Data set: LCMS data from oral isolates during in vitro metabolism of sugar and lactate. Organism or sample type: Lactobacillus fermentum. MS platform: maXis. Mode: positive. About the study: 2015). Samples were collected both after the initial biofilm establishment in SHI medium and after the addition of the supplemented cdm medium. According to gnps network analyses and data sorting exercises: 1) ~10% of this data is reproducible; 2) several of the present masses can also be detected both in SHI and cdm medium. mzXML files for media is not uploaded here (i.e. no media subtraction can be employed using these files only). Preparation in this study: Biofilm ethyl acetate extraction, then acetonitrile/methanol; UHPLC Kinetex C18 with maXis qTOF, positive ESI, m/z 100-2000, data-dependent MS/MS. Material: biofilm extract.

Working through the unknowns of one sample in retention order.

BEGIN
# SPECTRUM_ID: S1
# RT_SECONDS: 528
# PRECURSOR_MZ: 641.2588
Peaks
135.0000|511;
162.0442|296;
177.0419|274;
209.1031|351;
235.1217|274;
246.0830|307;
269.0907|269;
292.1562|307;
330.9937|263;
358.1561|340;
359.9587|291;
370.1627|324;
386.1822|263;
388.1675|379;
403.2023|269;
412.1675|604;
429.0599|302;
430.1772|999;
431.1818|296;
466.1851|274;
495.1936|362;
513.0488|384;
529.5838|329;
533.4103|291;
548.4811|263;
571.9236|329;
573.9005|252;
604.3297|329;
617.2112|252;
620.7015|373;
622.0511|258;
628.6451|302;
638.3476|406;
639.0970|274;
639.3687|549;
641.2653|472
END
Losses from the precursor: C6H10O4 to 495.1936.

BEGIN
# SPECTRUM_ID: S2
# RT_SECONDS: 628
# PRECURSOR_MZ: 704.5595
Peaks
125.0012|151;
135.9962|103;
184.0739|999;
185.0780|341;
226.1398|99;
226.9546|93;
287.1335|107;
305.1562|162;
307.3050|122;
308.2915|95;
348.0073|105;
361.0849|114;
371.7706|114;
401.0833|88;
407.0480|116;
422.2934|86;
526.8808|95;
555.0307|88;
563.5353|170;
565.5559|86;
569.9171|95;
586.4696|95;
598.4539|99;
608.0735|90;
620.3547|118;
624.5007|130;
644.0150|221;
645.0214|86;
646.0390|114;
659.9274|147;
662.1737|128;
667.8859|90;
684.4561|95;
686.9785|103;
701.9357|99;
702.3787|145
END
Best ion formula, uncertain: C39H79NO7P+.

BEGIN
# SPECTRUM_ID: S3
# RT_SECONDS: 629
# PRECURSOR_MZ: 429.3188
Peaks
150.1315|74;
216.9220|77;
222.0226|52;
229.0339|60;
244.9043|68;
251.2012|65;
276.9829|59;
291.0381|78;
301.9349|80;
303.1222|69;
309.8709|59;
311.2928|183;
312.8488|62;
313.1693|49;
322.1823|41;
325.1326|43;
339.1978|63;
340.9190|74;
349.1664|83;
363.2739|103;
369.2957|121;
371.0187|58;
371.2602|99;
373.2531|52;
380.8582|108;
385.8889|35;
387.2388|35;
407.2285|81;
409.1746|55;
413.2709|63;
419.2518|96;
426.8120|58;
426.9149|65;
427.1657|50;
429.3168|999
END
Losses from the precursor: C4H8 to 373.2531, C2H4O2 to 369.2957.

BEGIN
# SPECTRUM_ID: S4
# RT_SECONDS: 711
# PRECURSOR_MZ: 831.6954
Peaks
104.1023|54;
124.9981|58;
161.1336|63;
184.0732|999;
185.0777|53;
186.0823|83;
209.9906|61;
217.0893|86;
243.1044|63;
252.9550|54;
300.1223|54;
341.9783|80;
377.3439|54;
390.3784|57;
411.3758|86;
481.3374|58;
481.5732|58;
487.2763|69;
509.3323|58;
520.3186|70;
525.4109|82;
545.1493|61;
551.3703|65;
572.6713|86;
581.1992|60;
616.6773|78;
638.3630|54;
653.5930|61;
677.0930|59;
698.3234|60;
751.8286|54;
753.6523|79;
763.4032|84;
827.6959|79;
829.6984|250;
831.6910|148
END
Best ion formula, uncertain: C47H96N2O7P+.
Annotated peaks: 161.1336 C12H17+; 377.3439 C25H45O2+; 481.3374 C23H50N2O6P+; 509.3323 C24H50N2O7P+; 616.6773 C43H86N+; 831.6910 C47H96N2O7P+ precursor

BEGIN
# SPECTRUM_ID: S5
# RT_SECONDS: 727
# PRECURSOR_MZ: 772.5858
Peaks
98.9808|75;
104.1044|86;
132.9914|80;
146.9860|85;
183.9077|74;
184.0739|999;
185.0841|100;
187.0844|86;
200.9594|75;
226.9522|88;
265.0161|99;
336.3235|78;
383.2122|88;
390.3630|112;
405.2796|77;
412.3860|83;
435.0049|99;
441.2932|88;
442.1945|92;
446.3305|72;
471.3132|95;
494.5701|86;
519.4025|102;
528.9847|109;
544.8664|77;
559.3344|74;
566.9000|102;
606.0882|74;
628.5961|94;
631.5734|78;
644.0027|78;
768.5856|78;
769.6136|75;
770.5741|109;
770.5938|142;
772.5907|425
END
Best ion formula, uncertain: C43H83NO8P+.
Annotated peaks: 336.3235 C22H42NO+; 441.2932 C21H46O7P+; 494.5701 C34H72N+; 519.4025 C32H55O5+; 559.3344 C29H52O8P+; 631.5734 C38H80O4P+; 772.5907 C43H83NO8P+ precursor

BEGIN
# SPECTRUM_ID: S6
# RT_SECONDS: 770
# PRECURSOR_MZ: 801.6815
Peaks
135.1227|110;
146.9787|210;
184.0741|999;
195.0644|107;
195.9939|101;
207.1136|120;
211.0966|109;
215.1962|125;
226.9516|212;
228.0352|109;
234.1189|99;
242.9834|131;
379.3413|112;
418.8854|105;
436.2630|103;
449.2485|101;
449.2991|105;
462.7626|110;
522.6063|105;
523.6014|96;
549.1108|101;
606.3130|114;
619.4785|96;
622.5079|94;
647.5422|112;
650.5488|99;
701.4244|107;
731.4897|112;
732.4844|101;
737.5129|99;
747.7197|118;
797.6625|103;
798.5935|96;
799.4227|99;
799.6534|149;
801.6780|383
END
Best ion formula, uncertain: C46H94N2O6P+. This scan alone may not settle the call.

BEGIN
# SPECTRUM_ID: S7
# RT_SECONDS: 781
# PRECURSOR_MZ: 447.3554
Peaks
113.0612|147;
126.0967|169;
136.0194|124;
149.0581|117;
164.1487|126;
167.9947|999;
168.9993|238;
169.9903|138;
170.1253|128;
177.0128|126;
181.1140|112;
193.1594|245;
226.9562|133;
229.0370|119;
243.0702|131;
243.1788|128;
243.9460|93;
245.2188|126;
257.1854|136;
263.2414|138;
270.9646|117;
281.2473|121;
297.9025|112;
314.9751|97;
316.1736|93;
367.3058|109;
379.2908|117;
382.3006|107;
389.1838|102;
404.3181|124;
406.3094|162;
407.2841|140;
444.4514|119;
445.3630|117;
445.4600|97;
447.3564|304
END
Losses from the precursor: C5H8 to 379.2908. Small ions: 113.0612 C6H9O2+.

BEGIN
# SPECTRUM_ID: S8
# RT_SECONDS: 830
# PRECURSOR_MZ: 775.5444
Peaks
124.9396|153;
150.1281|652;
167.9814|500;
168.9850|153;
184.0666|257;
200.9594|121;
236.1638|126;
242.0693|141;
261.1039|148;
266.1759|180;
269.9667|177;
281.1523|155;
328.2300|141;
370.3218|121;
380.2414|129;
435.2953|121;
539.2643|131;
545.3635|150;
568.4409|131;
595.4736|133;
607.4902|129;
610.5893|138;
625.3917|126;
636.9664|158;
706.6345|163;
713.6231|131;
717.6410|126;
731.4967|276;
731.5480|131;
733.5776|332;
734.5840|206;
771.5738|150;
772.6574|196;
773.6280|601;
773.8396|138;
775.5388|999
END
Losses from the precursor: CO2 to 731.5480, C6H12O6 to 595.4736. Small ions: 150.1281 C10H16N+.
